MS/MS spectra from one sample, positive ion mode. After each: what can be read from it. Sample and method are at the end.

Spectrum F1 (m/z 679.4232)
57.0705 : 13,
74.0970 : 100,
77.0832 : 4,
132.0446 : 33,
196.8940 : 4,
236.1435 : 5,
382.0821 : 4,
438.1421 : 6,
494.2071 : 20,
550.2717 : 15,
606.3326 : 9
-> Fragments with one fitting formula: 74.0970 C4H12N+, 57.0705 C4H9+. No formula scored well. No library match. Elutes at 6.3 min.

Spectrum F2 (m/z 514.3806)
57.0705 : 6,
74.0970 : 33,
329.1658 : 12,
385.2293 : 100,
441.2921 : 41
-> Fragments with one fitting formula: 74.0970 C4H12N+, 57.0705 C4H9+. No formula scored well. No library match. Elutes at 6.1 min.

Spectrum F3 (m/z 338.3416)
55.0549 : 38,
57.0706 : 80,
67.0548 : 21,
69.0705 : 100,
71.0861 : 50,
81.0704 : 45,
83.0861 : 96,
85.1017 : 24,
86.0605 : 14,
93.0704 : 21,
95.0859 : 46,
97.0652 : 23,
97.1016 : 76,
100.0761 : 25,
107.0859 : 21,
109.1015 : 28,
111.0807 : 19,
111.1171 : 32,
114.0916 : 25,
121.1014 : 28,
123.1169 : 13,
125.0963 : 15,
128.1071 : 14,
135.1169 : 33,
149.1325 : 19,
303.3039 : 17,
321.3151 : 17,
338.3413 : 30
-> C22H44NO+; most likely C22H43NO as [M+H]+. No structure assigned. Likely class: Fatty Acyls. (p = 0.93). Elutes at 6.4 min.
Fragment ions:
- 338.3413: C22H44NO+ (precursor)
- 321.3151: C22H41O+
- 149.1325: C11H17+
- 135.1169: C10H15+
- 128.1071: C7H14NO+
- 125.0963: C8H13O+
- 123.1169: C9H15+
- 121.1014: C9H13+
- 114.0916: C6H12NO+
- 111.1171: C8H15+
- 111.0807: C7H11O+
- 109.1015: C8H13+
- 107.0859: C8H11+
- 100.0761: C5H10NO+
- 97.1016: C7H13+
- 97.0652: C6H9O+
- 95.0859: C7H11+
- 93.0704: C7H9+
- 86.0605: C4H8NO+
- 85.1017: C6H13+
- 83.0861: C6H11+
- 81.0704: C6H9+
- 71.0861: C5H11+
- 69.0705: C5H9+
- 67.0548: C5H7+
- 57.0706: C4H9+
- 55.0549: C4H7+

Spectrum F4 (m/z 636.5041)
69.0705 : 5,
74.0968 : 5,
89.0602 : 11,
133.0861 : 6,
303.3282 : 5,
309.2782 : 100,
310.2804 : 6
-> C34H70NO9+; most likely C34H66O9 as [M+NH4]+. No structure assigned. Elutes at 6.1 min.

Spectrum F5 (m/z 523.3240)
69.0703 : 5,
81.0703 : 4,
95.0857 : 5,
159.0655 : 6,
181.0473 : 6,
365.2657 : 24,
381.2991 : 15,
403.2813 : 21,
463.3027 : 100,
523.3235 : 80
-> Ion formula C27H48NaO8+; adduct and structure open. Elutes at 6.1 min.

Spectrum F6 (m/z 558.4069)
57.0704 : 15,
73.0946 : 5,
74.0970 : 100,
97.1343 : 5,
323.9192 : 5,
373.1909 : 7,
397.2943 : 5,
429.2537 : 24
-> Fragments with one fitting formula: 74.0970 C4H12N+, 57.0704 C4H9+. No formula scored well. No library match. Elutes at 6.3 min.

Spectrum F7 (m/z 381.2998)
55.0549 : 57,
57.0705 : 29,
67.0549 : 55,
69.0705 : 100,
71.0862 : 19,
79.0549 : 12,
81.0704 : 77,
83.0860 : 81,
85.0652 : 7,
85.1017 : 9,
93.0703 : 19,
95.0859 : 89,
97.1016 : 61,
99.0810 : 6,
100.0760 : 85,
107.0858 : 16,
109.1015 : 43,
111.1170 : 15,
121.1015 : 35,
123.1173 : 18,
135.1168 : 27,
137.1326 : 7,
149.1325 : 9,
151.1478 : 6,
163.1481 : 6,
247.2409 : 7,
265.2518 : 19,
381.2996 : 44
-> Tentative composition C23H41O4+. Elutes at 6.0 min.
Fragment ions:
- 381.2996: C23H41O4+ (precursor)
- 163.1481: C12H19+
- 151.1478: C11H19+
- 149.1325: C11H17+
- 137.1326: C10H17+
- 135.1168: C10H15+
- 123.1173: C9H15+
- 121.1015: C9H13+
- 111.1170: C8H15+
- 109.1015: C8H13+
- 107.0858: C8H11+
- 99.0810: C6H11O+
- 97.1016: C7H13+
- 95.0859: C7H11+
- 93.0703: C7H9+
- 85.1017: C6H13+
- 85.0652: C5H9O+
- 83.0860: C6H11+
- 81.0704: C6H9+
- 79.0549: C6H7+
- 71.0862: C5H11+
- 69.0705: C5H9+
- 67.0549: C5H7+
- 57.0705: C4H9+
- 55.0549: C4H7+

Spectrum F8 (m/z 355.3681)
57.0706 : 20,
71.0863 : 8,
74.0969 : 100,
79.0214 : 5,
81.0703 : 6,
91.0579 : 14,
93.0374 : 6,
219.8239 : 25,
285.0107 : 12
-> Fragments with one fitting formula: 81.0703 C6H9+, 74.0969 C4H12N+. Formula candidates: C22H47N2O+ 0.39. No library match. Elutes at 6.0 min.

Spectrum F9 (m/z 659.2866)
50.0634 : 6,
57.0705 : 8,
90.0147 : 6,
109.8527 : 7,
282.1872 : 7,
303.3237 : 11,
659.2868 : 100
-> Tentative composition C33H50NaO8P2+. This ion alone may not settle the call. Elutes at 6.2 min.

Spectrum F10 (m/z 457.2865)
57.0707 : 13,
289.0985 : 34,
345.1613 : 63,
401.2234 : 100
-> C28H42O3P+; most likely C28H41O3P as [M+H]+. No structure assigned. Elutes at 6.2 min.

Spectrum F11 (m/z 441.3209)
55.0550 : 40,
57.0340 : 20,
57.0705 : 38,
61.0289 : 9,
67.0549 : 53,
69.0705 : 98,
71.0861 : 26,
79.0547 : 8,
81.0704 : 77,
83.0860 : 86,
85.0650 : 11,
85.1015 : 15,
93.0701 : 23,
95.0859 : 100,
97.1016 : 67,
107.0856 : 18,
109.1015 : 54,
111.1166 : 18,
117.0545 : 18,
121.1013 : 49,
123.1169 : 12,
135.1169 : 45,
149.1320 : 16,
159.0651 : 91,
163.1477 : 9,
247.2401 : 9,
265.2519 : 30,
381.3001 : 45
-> C25H45O6+; most likely C25H44O6 as [M+H]+. No structure assigned. (p = 0.97). Elutes at 6.0 min.
Fragment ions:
- 381.3001: C23H41O4+
- 163.1477: C12H19+
- 159.0651: C7H11O4+
- 149.1320: C11H17+
- 135.1169: C10H15+
- 123.1169: C9H15+
- 121.1013: C9H13+
- 117.0545: C5H9O3+
- 111.1166: C8H15+
- 109.1015: C8H13+
- 107.0856: C8H11+
- 97.1016: C7H13+
- 95.0859: C7H11+
- 93.0701: C7H9+
- 85.1015: C6H13+
- 85.0650: C5H9O+
- 83.0860: C6H11+
- 81.0704: C6H9+
- 79.0547: C6H7+
- 71.0861: C5H11+
- 69.0705: C5H9+
- 67.0549: C5H7+
- 61.0289: C2H5O2+
- 57.0705: C4H9+
- 57.0340: C3H5O+
- 55.0550: C4H7+

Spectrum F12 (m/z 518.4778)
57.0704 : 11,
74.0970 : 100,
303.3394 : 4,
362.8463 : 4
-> Fragments with one fitting formula: 74.0970 C4H12N+, 57.0704 C4H9+. Formula candidates: C30H64NO5+ 0.63. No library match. Elutes at 6.3 min.

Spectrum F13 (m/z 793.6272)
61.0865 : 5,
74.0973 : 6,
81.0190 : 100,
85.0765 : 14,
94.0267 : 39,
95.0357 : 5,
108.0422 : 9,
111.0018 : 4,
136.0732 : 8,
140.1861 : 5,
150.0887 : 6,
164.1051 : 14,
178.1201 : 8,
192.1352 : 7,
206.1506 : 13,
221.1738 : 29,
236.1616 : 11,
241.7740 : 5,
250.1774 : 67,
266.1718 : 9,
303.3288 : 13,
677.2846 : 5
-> Fragments with one fitting formula: 95.0357 C3H3N4+, 85.0765 C4H9N2+. No formula scored well. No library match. Elutes at 6.1 min.

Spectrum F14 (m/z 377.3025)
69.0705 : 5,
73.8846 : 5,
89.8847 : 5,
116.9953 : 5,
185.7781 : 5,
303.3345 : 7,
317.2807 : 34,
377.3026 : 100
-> Ion formula C22H42NaO3+; adduct and structure open. This scan alone may not settle the call. Elutes at 6.3 min.

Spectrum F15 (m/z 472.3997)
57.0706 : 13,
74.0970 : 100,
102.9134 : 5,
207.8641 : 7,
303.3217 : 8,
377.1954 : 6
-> Formula candidates: C27H54NO5+ 0.55. Under C27H54NO5+: assigned ions: 74.0970 C4H12N+, 57.0706 C4H9+. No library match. Elutes at 6.2 min.

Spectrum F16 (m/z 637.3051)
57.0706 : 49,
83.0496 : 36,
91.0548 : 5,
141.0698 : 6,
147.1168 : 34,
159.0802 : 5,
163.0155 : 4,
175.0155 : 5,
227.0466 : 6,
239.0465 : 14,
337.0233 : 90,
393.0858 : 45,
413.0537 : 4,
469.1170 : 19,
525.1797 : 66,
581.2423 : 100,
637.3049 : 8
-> Tentative composition C33H51O8P2+. Elutes at 6.0 min.

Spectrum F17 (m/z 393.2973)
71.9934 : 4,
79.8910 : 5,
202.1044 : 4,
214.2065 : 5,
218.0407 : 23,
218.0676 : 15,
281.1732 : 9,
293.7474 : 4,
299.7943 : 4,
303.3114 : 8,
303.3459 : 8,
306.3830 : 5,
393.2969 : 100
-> Ion formula C22H42NaO4+; adduct and structure open. This ion alone may not settle the call. Elutes at 6.4 min.

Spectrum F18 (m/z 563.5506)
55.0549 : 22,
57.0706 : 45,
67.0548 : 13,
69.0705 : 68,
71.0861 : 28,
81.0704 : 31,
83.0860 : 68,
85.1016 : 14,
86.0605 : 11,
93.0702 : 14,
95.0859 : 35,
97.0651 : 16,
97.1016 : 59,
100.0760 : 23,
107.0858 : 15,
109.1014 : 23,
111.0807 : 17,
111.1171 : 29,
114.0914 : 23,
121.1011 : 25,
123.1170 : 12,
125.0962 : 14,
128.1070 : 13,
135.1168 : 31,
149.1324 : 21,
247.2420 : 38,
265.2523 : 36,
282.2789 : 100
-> Ion formula C36H71N2O2+; adduct and structure open. Likely class: Fatty Acyls. (p = 1.00). Elutes at 6.0 min.
Fragment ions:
- 247.2420: C18H31+
- 149.1324: C11H17+
- 135.1168: C10H15+
- 128.1070: C7H14NO+
- 125.0962: C8H13O+
- 123.1170: C9H15+
- 121.1011: C9H13+
- 114.0914: C6H12NO+
- 111.1171: C8H15+
- 111.0807: C7H11O+
- 109.1014: C8H13+
- 107.0858: C8H11+
- 100.0760: C5H10NO+
- 97.1016: C7H13+
- 97.0651: C6H9O+
- 95.0859: C7H11+
- 93.0702: C7H9+
- 86.0605: C4H8NO+
- 85.1016: C6H13+
- 83.0860: C6H11+
- 81.0704: C6H9+
- 71.0861: C5H11+
- 69.0705: C5H9+
- 67.0548: C5H7+
- 57.0706: C4H9+
- 55.0549: C4H7+

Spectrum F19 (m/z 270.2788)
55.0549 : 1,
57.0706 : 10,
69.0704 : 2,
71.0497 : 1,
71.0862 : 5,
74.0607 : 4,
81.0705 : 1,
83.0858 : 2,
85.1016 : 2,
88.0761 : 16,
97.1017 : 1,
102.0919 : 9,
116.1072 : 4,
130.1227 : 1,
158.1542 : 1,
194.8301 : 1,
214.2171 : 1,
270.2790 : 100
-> [M+H]+ of C17H35NO; a weak lead is Heptadecanamide, CCCCCCCCCCCCCCCCC(N)=O or something close to it. Likely class: Fatty Acyls. (p = 0.59). Elutes at 6.0 min.
Structure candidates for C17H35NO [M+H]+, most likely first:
- Heptadecanamide, CCCCCCCCCCCCCCCCC(N)=O, p=0.59
- not listed, p=0.41
Fragment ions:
- 270.2790: C17H36NO+ (precursor)
- 214.2171: C13H28NO+
- 158.1542: C9H20NO+
- 130.1227: C7H16NO+
- 116.1072: C6H14NO+
- 102.0919: C5H12NO+
- 97.1017: C7H13+
- 88.0761: C4H10NO+
- 85.1016: C6H13+
- 83.0858: C6H11+
- 81.0705: C6H9+
- 74.0607: C3H8NO+
- 71.0862: C5H11+
- 71.0497: C4H7O+
- 69.0704: C5H9+
- 57.0706: C4H9+
- 55.0549: C4H7+

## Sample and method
Organism: Escherichia coli
Acquired on: Q Exactive HF
Study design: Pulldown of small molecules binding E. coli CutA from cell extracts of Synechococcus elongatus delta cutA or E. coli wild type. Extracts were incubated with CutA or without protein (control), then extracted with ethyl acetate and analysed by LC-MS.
Material: cell extract
Treatment: incubated with E. coli CutA
Extract: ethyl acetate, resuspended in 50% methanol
Genotype: wild type
Strain: BW25113
Data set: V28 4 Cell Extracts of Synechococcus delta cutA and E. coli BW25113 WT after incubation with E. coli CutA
